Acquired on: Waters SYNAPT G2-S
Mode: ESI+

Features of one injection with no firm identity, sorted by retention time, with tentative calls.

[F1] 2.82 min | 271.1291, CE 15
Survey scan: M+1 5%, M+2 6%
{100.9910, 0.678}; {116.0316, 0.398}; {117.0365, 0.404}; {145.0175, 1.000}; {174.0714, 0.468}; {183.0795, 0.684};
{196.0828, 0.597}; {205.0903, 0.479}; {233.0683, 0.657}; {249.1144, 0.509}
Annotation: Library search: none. No confident formula.

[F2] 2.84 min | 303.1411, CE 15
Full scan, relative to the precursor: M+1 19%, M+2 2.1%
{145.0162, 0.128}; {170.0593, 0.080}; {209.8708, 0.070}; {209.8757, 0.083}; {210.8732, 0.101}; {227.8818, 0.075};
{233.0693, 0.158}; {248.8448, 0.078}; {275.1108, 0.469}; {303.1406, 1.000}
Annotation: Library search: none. No confident formula. Neutral losses: C2H4 to 275.1108.

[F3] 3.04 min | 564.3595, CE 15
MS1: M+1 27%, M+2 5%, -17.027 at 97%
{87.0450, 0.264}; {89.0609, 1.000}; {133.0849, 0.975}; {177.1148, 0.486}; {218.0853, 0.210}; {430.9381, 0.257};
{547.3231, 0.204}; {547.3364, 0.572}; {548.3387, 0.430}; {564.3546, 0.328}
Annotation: Best ion formula, uncertain: C24H54NO13+. Another ion of the same compound would help confirm this.

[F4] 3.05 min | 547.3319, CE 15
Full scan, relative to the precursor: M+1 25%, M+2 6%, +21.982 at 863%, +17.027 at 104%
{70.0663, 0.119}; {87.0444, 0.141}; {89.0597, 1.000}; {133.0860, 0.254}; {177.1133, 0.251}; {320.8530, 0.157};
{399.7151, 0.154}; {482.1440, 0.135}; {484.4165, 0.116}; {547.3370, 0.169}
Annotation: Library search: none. Ranked ion formulas (unconfirmed): C25H47N4O9+ (score 0.28, explains 40%).

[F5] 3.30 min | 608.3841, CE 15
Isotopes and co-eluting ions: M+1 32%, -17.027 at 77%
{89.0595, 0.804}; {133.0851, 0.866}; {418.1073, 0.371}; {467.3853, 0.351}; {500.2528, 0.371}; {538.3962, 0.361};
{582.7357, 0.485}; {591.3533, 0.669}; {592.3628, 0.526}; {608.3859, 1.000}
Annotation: Likely HO-PEG13-OH, OCCOCCOCCOCCOCCOCCOCCOCCOCCOCCOCCOCCOCCO (C26H54O14, [M+NH4]+).

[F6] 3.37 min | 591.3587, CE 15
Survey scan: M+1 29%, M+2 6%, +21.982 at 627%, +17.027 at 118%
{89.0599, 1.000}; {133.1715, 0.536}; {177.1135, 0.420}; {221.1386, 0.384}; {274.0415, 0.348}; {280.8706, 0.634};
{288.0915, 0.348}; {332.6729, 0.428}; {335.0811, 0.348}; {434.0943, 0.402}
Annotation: [M+H]+ of C26H54O14; best candidate, uncertain: HO-PEG13-OH, OCCOCCOCCOCCOCCOCCOCCOCCOCCOCCOCCOCCOCCO. Some main peaks are unassigned, so the spectrum may be mixed.

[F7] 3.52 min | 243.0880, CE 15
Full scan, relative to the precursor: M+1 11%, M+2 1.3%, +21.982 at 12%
{77.0390, 0.140} <C6H5+ phenyl>; {116.0513, 0.106}; {118.0654, 0.265} <C8H8N+ loss of C4H3N3O2>; {145.0764, 0.313} <C9H9N2+ loss of C3H2N2O2>; {170.0698, 0.197}; {170.0744, 0.119};
{172.0880, 0.523} <C10H10N3+ loss of C2HNO2>; {198.0666, 1.000} <C11H8N3O+ loss of CH3NO>; {199.0704, 0.125}; {243.0865, 0.323} <C12H11N4O2+ (precursor)>
Annotation: Likely lumichrome, Cc1cc2nc3[nH]c(=O)[nH]c(=O)c3nc2cc1C (C12H10N4O2, [M+H]+). Class: Pteridines and derivatives. Estimated probability 0.81.
Candidates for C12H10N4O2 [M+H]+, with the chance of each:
lumichrome, Cc1cc2nc3[nH]c(=O)[nH]c(=O)c3nc2cc1C (0.81)
8,9-dimethyl-1H-pyrimido[5,4-c]cinnoline-2,4-dione, Cc1cc2nnc3c(=O)[nH]c(=O)[nH]c3c2cc1C (0.04)
6,9-dimethyl-1H-benzo[g]pteridine-2,4-dione, Cc1ccc(C)c2nc3c(=O)[nH]c(=O)[nH]c3nc12 (0.03)
other (0.12)

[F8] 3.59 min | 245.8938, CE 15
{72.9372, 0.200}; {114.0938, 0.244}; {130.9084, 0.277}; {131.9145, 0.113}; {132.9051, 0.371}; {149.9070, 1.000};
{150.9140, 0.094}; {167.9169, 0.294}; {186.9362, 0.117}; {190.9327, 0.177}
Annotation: Reads as inorganic or metal-containing ion. Estimated probability 0.80. The spectrum may be mixed.

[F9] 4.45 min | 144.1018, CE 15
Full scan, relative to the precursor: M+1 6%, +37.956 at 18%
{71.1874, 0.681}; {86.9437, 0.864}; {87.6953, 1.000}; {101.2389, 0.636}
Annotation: Best ion formula, uncertain: C7H14NO2+. This scan alone may not settle the call. Some main peaks are unassigned, so the spectrum may be mixed.

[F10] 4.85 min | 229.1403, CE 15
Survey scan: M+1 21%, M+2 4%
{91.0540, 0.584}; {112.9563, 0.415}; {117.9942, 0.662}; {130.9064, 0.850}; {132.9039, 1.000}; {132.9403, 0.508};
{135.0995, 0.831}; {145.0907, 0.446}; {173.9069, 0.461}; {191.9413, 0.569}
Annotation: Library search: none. No confident formula.

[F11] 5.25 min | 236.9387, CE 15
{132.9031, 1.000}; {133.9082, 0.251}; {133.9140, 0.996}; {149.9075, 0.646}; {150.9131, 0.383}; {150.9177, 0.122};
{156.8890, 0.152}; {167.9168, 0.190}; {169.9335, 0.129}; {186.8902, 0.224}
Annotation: Reads as inorganic or metal-containing ion. Estimated probability 0.80. The spectrum may be mixed.

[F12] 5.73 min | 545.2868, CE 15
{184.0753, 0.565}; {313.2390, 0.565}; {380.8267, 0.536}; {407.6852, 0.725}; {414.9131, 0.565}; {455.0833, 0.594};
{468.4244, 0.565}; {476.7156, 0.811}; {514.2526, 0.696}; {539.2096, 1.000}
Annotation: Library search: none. No confident formula. The spectrum may be mixed.

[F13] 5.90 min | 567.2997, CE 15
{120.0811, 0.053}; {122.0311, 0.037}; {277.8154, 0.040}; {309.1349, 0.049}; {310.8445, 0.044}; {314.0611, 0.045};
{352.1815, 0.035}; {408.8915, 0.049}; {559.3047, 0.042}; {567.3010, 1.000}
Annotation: Reads as multiply charged ion. Another ion of the same compound would help confirm this. Estimated probability 0.90. The spectrum may be mixed.

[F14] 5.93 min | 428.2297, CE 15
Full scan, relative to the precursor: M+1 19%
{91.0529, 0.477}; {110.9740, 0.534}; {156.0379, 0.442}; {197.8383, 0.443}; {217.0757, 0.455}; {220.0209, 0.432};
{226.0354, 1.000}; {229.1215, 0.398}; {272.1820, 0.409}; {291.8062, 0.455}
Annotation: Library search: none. No confident formula.

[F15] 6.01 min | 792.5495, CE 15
{95.0849, 0.062} <C7H11+>; {184.0716, 0.151}; {341.3024, 0.067}; {650.5186, 0.080}; {651.5321, 1.000} <C41H72NaO4+ loss of C2H8NO4P>; {652.5353, 0.338};
{653.5503, 0.188}; {654.5482, 0.069}; {699.5769, 0.089}; {792.5470, 0.136} <C43H80NNaO8P+ (precursor)>
Annotation: Best ion formula, uncertain: C43H80NNaO8P+. Class: Glycerophospholipids. Estimated probability 0.59. The spectrum may be mixed.

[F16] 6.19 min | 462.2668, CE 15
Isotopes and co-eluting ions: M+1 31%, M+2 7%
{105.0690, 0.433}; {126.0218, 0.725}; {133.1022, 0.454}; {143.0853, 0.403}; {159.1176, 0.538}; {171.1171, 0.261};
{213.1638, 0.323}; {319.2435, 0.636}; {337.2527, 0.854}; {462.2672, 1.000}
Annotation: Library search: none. No confident formula.

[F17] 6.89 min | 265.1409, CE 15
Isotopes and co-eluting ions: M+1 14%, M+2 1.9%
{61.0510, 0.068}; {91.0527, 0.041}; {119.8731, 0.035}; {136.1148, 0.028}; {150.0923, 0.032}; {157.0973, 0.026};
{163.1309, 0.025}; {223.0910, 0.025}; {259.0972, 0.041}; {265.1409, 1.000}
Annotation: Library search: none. No confident formula.

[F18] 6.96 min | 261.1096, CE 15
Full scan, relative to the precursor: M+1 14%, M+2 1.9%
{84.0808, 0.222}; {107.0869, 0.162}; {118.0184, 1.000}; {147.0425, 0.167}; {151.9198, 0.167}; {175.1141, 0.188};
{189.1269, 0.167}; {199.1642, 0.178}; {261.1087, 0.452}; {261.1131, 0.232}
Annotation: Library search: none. No confident formula.

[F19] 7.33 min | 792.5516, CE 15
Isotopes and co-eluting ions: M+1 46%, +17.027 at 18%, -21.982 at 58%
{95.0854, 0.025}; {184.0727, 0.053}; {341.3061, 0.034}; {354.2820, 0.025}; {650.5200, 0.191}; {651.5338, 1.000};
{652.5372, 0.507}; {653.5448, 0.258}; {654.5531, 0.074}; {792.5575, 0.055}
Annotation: The ion is C45H79NO8P+.

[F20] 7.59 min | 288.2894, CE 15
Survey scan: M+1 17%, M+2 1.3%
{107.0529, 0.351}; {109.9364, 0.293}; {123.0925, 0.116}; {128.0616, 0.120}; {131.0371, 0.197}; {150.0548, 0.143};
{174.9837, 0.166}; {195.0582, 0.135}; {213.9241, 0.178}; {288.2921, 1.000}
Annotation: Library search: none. No confident formula.

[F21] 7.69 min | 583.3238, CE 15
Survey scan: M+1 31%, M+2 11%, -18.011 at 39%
{98.9839, 0.557} <H4O4P+>; {155.0106, 0.691} <C3H8O5P+>; {251.1194, 0.065}; {341.3051, 1.000} <C21H41O3+>; {342.3066, 0.251}; {343.1292, 0.170};
{421.2702, 0.062}; {429.3210, 0.081} <C24H45O6+ loss of C3H7O5P>; {495.2022, 0.092}; {568.2256, 0.069}
Annotation: Probably LPI 18:0, C27H53O12P, as [M+H-H2O]+. Estimated probability 0.74.

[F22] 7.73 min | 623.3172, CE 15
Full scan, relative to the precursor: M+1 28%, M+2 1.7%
{95.0867, 0.059}; {265.0071, 0.057}; {283.0195, 0.312} <C6H13NaO9P+>; {339.2908, 0.098}; {341.3045, 0.545} <C21H41O3+>; {342.3084, 0.102};
{443.2539, 0.473} <C21H41NaO6P+ loss of C6H12O6>; {444.2559, 0.132}; {461.2635, 0.097} <C21H43NaO7P+ loss of C6H10O5>; {623.3161, 1.000} <C27H53NaO12P+ (precursor)>
Annotation: Probably LPI 18:0, C27H53O12P, as [M+Na]+. Estimated probability 0.88.

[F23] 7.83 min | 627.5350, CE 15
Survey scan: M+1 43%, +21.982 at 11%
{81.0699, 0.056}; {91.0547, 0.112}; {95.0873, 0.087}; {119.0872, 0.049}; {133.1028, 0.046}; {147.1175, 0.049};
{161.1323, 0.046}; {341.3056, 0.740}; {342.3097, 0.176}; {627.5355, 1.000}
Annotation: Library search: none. No confident formula.

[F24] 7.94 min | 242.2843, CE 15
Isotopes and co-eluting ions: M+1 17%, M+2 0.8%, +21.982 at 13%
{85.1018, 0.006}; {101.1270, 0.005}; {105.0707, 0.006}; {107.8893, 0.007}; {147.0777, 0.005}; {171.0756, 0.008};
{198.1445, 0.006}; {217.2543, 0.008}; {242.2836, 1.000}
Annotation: Best ion formula, uncertain: C16H36N+.

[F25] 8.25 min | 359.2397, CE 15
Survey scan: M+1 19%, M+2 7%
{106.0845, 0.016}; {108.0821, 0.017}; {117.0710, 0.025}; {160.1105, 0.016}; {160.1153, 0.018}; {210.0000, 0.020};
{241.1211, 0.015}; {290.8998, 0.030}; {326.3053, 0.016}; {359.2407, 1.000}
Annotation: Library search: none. No confident formula.

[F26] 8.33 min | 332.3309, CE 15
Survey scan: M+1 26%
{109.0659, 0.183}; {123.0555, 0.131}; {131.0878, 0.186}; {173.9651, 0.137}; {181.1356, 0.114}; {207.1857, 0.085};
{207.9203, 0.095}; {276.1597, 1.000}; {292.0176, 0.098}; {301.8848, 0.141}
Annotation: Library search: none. No confident formula.

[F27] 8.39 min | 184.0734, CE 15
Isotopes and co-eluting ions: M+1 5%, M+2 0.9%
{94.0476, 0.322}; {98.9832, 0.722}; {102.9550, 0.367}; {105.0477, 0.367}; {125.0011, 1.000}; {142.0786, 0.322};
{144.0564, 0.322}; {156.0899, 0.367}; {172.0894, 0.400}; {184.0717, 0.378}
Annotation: The ion is C5H15NO4P+. Possibly formed in the source. Some main peaks are unassigned, so the spectrum may be mixed.

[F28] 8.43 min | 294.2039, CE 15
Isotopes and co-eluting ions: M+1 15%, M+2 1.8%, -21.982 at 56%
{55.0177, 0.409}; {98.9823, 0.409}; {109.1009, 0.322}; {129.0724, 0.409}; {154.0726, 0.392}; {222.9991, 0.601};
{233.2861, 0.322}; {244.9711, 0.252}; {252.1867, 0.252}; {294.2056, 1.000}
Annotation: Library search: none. No confident formula.

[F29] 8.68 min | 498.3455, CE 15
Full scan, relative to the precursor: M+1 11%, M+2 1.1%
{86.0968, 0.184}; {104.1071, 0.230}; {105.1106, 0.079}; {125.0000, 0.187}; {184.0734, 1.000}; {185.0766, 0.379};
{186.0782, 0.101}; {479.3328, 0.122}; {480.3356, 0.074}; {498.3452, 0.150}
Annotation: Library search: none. No confident formula.

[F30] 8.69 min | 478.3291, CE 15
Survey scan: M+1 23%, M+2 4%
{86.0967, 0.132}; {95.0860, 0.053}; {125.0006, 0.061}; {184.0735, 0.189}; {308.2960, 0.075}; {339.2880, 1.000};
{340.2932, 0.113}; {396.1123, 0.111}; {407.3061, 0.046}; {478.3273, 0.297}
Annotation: The ion is C24H49NO6P+. Another ion of the same compound would help confirm this.

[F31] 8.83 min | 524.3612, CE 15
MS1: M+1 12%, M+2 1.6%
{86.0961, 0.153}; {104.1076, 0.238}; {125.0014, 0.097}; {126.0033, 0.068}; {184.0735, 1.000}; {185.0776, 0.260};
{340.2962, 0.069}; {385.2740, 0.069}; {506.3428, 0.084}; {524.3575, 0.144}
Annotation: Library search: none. No confident formula.

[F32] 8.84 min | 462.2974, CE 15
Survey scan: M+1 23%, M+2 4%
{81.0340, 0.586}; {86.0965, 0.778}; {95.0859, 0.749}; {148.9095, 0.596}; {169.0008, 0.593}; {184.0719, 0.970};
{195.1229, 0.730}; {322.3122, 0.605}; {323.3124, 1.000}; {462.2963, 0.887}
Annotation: The ion is C23H45NO6P+. Another ion of the same compound would help confirm this.

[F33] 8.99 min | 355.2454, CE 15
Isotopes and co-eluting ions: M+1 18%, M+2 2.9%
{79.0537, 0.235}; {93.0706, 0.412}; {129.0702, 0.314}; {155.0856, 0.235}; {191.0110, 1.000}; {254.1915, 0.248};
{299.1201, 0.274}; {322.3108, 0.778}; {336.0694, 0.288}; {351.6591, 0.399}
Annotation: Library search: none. No confident formula.

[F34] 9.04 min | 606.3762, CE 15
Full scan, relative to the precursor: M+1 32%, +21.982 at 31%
{122.0596, 0.097} <C7H8NO+>; {125.0001, 0.112} <C2H6O4P+>; {184.0730, 1.000}; {339.2870, 0.205}; {341.3055, 0.660} <C21H41O3+>; {342.3049, 0.076};
{342.3124, 0.087}; {542.3248, 0.117} <C28H49NO7P+ loss of C2H8O2>; {560.3301, 0.152}; {606.3738, 0.253} <C30H57NO9P+ (precursor)>
Annotation: Ion C30H57NO9P+, likely [M+H-H2O]+ of C30H58NO10P; structure open. Class: Glycerophospholipids. Estimated probability 0.76.
